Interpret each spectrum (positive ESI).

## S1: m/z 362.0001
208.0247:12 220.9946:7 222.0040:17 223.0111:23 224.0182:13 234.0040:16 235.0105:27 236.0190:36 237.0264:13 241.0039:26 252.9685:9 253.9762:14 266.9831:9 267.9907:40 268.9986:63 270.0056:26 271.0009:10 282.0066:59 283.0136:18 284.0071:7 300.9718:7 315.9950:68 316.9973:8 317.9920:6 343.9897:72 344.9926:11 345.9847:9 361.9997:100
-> Reads as metal adduct ion. Estimated probability 0.61. tR 8.9 min.

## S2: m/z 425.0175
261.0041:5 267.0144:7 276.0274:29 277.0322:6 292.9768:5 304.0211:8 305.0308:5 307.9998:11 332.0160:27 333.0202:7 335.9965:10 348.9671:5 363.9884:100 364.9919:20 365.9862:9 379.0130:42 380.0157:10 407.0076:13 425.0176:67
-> Precursor loses H2O to 407.0076. tR 9.2 min.

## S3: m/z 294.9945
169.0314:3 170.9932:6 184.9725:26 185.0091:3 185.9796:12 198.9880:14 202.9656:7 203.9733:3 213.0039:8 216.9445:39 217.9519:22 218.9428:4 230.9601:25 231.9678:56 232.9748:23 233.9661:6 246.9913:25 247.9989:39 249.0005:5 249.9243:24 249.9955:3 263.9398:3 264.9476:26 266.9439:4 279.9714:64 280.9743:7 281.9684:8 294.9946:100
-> Reads as inorganic or metal-containing ion. Estimated probability 0.80. tR 9.4 min.

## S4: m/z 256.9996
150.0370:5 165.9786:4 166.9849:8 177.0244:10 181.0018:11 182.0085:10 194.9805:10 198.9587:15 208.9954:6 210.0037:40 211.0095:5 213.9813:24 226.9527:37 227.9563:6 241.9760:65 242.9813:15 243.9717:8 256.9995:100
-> Reads as inorganic or metal-containing ion. Estimated probability 0.65. tR 8.2 min.

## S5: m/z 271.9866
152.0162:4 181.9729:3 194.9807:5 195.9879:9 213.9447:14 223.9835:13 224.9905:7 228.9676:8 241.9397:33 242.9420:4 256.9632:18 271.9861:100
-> C10H10NO2S3+; most likely C10H9NO2S3 as [M+H]+. No structure assigned. Estimated probability 0.78. tR 8.5 min.
Annotated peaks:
271.9861 C10H10NO2S3+ precursor
256.9632 C9H7NO2S3+•
228.9676 C8H7NOS3+•
224.9905 C9H7NO2S2+•
223.9835 C9H6NO2S2+ loss of CH4S
213.9447 C7H4NOS3+ loss of C3H6O
195.9879 C8H6NOS2+ loss of C2H4OS
194.9807 C8H5NOS2+•
181.9729 C7H4NOS2+ loss of C3H6OS
152.0162 C7H6NOS+
Structure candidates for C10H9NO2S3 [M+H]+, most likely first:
17% CSC1=C(SC)C(=O)c2sc(C)nc2C1=O (in silico)
83% none of these

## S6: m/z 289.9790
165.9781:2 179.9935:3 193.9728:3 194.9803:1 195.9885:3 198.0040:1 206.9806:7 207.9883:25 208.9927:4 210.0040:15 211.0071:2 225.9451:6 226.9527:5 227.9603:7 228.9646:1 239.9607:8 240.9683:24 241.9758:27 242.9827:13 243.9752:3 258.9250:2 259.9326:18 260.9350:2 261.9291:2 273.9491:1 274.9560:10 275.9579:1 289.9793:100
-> Reads as inorganic or metal-containing ion. Estimated probability 0.80. tR 9.5 min.

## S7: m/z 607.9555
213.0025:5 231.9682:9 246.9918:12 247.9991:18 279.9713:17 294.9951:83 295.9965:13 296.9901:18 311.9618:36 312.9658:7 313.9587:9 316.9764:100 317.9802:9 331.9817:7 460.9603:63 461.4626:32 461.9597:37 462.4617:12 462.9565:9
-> Reads as inorganic or metal-containing ion. Estimated probability 0.80. tR 9.5 min.

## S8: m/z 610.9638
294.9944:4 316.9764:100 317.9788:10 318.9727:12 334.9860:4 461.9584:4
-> Reads as inorganic or metal-containing ion. Estimated probability 0.80. tR 9.4 min.

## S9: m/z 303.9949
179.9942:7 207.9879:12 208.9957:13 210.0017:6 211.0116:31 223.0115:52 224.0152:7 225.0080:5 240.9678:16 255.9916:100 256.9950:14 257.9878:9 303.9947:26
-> Ranked ion formulas (unconfirmed): C10H10NO6S2+ (82% of fragment height). Precursor loses CH4S to 255.9916. tR 9.1 min.

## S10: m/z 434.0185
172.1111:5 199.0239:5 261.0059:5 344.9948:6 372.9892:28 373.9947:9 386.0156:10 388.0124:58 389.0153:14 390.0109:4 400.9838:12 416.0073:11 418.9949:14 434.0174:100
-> Precursor loses H2O to 416.0073, CH2O2 to 388.0124, CH4S to 386.0156. tR 8.3 min.

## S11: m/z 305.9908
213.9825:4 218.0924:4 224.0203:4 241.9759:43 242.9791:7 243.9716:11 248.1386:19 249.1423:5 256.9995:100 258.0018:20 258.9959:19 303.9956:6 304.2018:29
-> Ranked ion formulas (unconfirmed): C9H8NO9S+ (44% of fragment height). tR 8.2 min.

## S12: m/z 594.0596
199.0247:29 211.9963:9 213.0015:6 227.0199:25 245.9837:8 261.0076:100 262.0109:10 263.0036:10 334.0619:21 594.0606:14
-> No annotation. tR 8.5 min.

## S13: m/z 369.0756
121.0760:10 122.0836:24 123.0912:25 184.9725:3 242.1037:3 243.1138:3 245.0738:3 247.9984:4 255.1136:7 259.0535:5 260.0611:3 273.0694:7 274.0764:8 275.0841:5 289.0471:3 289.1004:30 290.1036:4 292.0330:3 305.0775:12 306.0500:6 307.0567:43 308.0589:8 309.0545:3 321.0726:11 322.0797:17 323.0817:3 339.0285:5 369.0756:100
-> Ranked ion formulas (unconfirmed): C15H17N2O7S+ (90% of fragment height). Precursor loses CH4S to 321.0726. Small ions: 123.0912 C7H11N2+, 121.0760 C7H9N2+. tR 9.5 min.

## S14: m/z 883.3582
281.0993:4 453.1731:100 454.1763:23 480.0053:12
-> Best ion formula, uncertain: C40H60NaO20+. This ion alone may not settle the call. Estimated probability 0.64. tR 9.5 min.
Annotated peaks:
281.0993 C12H18NaO6+

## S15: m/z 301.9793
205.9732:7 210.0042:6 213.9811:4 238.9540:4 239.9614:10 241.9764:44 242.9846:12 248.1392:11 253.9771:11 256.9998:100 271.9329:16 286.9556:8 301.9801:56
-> Ranked ion formulas (unconfirmed): C12H10Cl2NO2S+ (83% of fragment height). tR 8.1 min.

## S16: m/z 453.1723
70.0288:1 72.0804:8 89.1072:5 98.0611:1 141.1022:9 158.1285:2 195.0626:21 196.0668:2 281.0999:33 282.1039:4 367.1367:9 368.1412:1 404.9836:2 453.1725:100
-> C20H30NaO10+; most likely C20H30O10 as [M+Na]+. No structure assigned. A better scan would help confirm this. Estimated probability 0.82. tR 9.4 min.
Annotated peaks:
453.1725 C20H30NaO10+ precursor
281.0999 C12H18NaO6+
195.0626 C8H12NaO4+
Structure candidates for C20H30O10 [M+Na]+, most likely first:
39% CC1CC(=O)OC(C)CC(=O)OC(C)CC(=O)OC(C)CC(=O)OC(C)CC(=O)O1
3% CCC1OC(=O)C(CC)OC(=O)C(CC)OC(=O)C(CC)OC(=O)C(CC)OC1=O
3% COCOC1C=CC(=O)OC(C)CC(=O)OC(C)C(OCOC)C=CC(=O)OC1C
55% none of these

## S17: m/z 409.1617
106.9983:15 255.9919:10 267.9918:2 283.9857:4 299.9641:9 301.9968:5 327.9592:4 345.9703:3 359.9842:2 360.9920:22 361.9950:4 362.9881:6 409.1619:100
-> The ion is C22H26NaO6+. This ion alone may not settle the call. tR 8.6 min.

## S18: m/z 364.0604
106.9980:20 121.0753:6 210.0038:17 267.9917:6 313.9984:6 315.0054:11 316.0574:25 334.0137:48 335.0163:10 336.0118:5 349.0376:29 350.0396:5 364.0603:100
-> Precursor loses CH4S to 316.0574. Small ions: 121.0753 C7H9N2+. tR 8.3 min.

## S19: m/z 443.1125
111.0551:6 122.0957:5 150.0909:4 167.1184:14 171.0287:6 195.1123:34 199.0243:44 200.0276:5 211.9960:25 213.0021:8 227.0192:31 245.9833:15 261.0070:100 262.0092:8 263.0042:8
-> Small ions: 171.0287 C7H7O5+, 167.1184 C9H15N2O+, 111.0551 C5H7N2O+. tR 9.1 min.

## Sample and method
Organism or sample type: Burkholderia
MS platform: impact
Strain: Burkholderia cenocepacia J2315
Time: 24 h
Extract: ethyl acetate
Medium: LB
Dataset: Burkholderia trimethoprim LB
